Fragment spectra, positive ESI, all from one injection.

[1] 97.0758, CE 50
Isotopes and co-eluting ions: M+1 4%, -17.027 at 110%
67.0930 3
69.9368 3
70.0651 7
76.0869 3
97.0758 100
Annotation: Precursor loses HCN to 70.0651. The ion is C5H9N2+. Observed at 1.0 min.

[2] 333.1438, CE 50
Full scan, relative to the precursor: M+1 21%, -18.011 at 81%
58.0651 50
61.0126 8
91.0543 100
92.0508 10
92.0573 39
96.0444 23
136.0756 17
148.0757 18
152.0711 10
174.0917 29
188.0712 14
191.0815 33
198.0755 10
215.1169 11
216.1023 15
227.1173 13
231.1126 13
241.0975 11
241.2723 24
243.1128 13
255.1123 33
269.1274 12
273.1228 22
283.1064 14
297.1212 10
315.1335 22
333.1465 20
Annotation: Precursor loses H2O to 315.1335, C2H4O2 to 273.1228, CH2O2 + H2O to 269.1274. Best ion formula, uncertain: C17H21N2O5+. Estimated probability 0.53. Observed at 0.9 min.

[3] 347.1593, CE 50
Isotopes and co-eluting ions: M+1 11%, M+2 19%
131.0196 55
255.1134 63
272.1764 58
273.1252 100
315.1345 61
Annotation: Precursor loses CH4O to 315.1345. The ion is C18H23N2O5+. This ion alone may not settle the call. Observed at 1.0 min.

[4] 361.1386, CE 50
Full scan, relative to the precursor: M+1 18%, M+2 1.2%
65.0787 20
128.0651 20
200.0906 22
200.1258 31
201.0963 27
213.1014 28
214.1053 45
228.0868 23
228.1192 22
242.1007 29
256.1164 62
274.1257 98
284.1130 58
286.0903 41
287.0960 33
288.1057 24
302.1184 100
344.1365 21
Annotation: Best ion formula, uncertain: C18H21N2O6+. This scan alone may not settle the call. Much of the strong signal is not assigned to this ion. Observed at 0.9 min.

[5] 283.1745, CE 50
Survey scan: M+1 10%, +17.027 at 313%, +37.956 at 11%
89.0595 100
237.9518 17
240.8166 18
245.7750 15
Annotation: Ion C12H27O7+, likely [M+H]+ of C12H26O7; structure open. Estimated probability 0.83. Observed at 1.0 min.
Structure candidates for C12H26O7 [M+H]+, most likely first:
  Hexaethylene glycol, OCCOCCOCCOCCOCCOCCO (0.43)
  other (0.57)

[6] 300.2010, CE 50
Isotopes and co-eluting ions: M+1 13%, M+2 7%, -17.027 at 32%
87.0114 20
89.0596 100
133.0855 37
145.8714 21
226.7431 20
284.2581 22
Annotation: [M+NH4]+ of C12H26O7; best candidate, uncertain: Hexaethylene glycol, OCCOCCOCCOCCOCCOCCO. Estimated probability 0.61. Observed at 1.0 min.
Structure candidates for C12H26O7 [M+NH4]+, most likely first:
  Hexaethylene glycol, OCCOCCOCCOCCOCCOCCO (0.61)
  other (0.39)

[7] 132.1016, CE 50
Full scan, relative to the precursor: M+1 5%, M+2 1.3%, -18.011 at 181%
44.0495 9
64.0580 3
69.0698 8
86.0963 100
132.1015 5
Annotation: Precursor loses CH2O2 to 86.0963. Likely Leucine, CC(C)CC(N)C(=O)O or a close isomer (C6H13NO2, [M+H]+). Class: Carboxylic acids and derivatives. Estimated probability 0.82. Observed at 1.0 min.
Structure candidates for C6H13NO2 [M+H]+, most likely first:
  Leucine, CC(C)CC(N)C(=O)O (0.82)
  other (0.18)

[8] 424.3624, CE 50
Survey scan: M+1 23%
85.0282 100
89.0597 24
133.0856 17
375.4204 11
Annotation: [M+NH4]+ of C22H46O6; a weak lead is Laureth-5, CCCCCCCCCCCCOCCOCCOCCOCCOCCO or something close to it. This scan alone may not settle the call. Estimated probability 0.62. Observed at 0.9 min.
Structure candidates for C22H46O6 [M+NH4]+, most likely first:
  Laureth-5, CCCCCCCCCCCCOCCOCCOCCOCCOCCO (0.62)
  CCCCCCCCOCCOCCOCCOCCOCCOCCCC (0.03)
  other (0.35)

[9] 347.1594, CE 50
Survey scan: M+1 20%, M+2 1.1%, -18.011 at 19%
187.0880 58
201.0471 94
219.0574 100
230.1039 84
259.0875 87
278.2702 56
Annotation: The ion is C18H23N2O5+. This scan alone may not settle the call. Much of the strong signal is not assigned to this ion. Observed at 0.9 min.

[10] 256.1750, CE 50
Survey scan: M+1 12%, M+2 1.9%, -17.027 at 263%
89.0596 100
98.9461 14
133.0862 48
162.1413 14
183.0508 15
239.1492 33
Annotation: Precursor loses NH3 to 239.1492. [M+NH4]+ of C10H22O6, probably pentaethylene glycol, OCCOCCOCCOCCOCCO. Class: Organooxygen compounds. Estimated probability 0.88. Observed at 1.0 min.
Structure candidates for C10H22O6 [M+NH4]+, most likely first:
  pentaethylene glycol, OCCOCCOCCOCCOCCO (0.88)
  other (0.12)

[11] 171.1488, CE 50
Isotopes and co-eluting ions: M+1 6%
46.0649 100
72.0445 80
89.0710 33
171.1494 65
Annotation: Ion C9H19N2O+, likely [M+H]+ of C9H18N2O; structure open. Class: Organic carbonic acids and derivatives. Estimated probability 0.81. Observed at 0.9 min.
Structure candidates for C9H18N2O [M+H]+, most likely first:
  3-Cyclohexyl-1,1-dimethylurea, CN(C)C(=O)NC1CCCCC1 (0.14)
  other (0.86)

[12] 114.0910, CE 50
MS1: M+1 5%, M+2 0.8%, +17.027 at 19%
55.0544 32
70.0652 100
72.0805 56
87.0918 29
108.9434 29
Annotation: Precursor loses C2H2O to 72.0805. Ion C6H12NO+, likely [M+H]+ of C6H11NO; structure open. Estimated probability 0.86. Observed at 1.0 min.
Structure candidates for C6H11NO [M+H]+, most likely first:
  2,4,5-trimethyl-2,5-dihydro-1,3-oxazole, CC1=NC(C)OC1C (0.16)
  other (0.84)

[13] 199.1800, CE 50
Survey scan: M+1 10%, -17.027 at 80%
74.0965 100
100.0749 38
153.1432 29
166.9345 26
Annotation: Ion C11H23N2O+, likely [M+H]+ of C11H22N2O; structure open. Class: Organic carbonic acids and derivatives. Estimated probability 0.79. Observed at 0.9 min.
Structure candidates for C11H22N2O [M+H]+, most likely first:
  3-cyclohexyl-1,1-diethylurea, CCN(CC)C(=O)NC1CCCCC1 (0.37)
  other (0.63)

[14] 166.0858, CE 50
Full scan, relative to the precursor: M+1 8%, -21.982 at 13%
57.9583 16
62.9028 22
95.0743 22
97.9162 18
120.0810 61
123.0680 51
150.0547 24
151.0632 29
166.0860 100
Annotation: Precursor loses CH2O2 to 120.0810. Ion C9H12NO2+, likely [M+H]+ of C9H11NO2; structure open. Estimated probability 0.73. Observed at 0.9 min.

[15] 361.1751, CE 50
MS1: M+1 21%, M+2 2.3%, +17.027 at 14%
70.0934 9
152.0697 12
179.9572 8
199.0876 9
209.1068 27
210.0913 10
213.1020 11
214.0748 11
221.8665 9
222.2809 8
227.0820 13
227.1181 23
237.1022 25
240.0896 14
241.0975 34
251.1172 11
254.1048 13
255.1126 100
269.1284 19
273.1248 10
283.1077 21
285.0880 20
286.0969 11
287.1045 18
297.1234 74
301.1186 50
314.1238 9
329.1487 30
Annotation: Precursor loses CH4O to 329.1487. Ion C19H25N2O5+, likely [M+H]+ of C19H24N2O5; structure open. Estimated probability 0.84. Observed at 0.9 min.

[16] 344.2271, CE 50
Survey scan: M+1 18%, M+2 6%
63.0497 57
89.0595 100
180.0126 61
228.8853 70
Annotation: [M+NH4]+ of C14H30O8, probably heptaethylene glycol, OCCOCCOCCOCCOCCOCCOCCO. Observed at 1.0 min.

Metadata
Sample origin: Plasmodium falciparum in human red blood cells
Instrument: Thermo Orbitrap Exploris 240
Dose: 41 µM
Strain: PfD7-GFP
Material: red blood cells
Time: 8 h
Health: infected
Sample: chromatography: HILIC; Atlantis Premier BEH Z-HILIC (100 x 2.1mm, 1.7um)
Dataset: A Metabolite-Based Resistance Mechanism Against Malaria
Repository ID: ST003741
